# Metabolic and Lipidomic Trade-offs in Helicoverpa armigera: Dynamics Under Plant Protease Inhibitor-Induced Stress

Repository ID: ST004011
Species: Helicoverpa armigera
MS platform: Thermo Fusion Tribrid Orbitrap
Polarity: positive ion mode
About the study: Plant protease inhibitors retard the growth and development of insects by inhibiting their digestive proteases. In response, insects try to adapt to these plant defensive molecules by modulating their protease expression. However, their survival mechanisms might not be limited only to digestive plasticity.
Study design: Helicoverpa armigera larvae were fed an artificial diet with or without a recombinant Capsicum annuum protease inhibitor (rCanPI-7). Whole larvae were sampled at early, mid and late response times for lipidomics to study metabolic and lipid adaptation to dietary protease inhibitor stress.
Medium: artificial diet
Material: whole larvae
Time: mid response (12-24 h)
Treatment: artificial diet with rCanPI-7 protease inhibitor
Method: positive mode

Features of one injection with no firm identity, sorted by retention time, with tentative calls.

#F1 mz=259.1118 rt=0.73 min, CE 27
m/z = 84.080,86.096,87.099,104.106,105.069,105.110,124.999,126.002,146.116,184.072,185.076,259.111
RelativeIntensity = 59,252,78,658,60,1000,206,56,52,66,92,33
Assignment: Ion formula probably C8H21NO6P+. The selected precursor is its M+1 isotope peak. Estimated probability 0.85.

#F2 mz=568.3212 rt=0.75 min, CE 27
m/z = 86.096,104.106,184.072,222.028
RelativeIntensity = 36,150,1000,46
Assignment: A weak lead: PC 18:1;O2, C26H50NO10P, [M+H]+. Estimated probability 0.87.
Fragment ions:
104.106 C5H14NO+
184.072 C5H15NO4P+

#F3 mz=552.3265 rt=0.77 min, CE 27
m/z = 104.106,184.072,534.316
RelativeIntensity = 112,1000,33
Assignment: A weak lead: LPC 18:2;O2, C26H50NO9P, [M+H]+. Estimated probability 0.89.
Fragment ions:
104.106 C5H14NO+
184.072 C5H15NO4P+

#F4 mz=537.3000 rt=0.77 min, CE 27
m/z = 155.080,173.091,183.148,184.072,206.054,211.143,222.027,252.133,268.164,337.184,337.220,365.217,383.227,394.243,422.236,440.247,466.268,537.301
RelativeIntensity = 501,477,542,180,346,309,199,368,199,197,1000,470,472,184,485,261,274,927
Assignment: [M+H]+ of C25H40N6O7; a weak lead is CCC(C)C(NC(=O)C1CCCN1C(=O)CNC(=O)C1CCCN1)C(=O)NCC(=O)N1CCCC1C(=O)O or something close to it. This scan alone may not settle the call. Estimated probability 0.52.
Fragment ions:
155.080 C7H11N2O2+
173.091 C7H13N2O3+
183.148 C10H19N2O+
184.072 C7H10N3O3+
206.054 C9H8N3O3+
211.143 C11H19N2O2+
252.133 C12H18N3O3+
268.164 C13H22N3O3+
422.236 C20H32N5O5+
440.247 C20H34N5O6+
466.268 C22H36N5O6+
537.301 C25H41N6O7+ precursor
Candidates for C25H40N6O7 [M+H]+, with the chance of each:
CCC(C)C(NC(=O)C1CCCN1C(=O)CNC(=O)C1CCCN1)C(=O)NCC(=O)N1CCCC1C(=O)O: 0.26
CC(C)CC(NC(=O)C1CCCN1C(=O)CNC(=O)C1CCCN1)C(=O)NCC(=O)N1CCCC1C(=O)O (in silico): 0.06
none of these: 0.68

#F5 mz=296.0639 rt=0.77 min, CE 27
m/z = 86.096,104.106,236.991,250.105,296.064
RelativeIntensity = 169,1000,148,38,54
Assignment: [M+K]+ of C8H20NO6P, probably Glycero-3-phosphocholine, C[N+](C)(C)CCOP(=O)([O-])OCC(O)CO. Estimated probability 0.86.
Fragment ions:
86.096 C5H12N+
104.106 C5H14NO+ choline
236.991 C5H11KO6P+ from *CCOP(=O)([O-])OCC(O)CO
296.064 C8H20KNO6P+ precursor
Candidates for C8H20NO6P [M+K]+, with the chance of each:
Glycero-3-phosphocholine, C[N+](C)(C)CCOP(=O)([O-])OCC(O)CO: 0.86
none of these: 0.14

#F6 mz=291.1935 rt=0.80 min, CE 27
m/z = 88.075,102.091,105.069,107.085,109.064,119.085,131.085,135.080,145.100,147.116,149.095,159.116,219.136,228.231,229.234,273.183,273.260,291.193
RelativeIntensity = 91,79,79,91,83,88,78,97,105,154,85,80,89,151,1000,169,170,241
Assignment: Ion formula probably C18H27O3+. This scan alone may not settle the call.

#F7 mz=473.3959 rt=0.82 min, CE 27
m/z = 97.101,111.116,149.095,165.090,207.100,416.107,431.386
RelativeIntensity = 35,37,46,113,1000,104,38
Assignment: [M+H]+ of C31H52O3; a weak lead is alpha-TOCHOPHERYL ACETATE, CC(=O)Oc1c(C)c(C)c2c(c1C)CCC(C)(CCCC(C)CCCC(C)CCCC(C)C)O2 or something close to it. Estimated probability 0.69.
Fragment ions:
149.095 C10H13O+
165.090 C10H13O2+
207.100 C12H15O3+
Candidates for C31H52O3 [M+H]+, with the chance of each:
alpha-TOCHOPHERYL ACETATE, CC(=O)Oc1c(C)c(C)c2c(c1C)CCC(C)(CCCC(C)CCCC(C)CCCC(C)C)O2: 0.69
none of these: 0.31

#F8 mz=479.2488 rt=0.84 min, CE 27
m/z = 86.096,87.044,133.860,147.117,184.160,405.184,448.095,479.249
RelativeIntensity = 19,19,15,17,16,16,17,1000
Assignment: Ion formula probably C23H40KN2O6+. Another ion of the same compound would help confirm this.
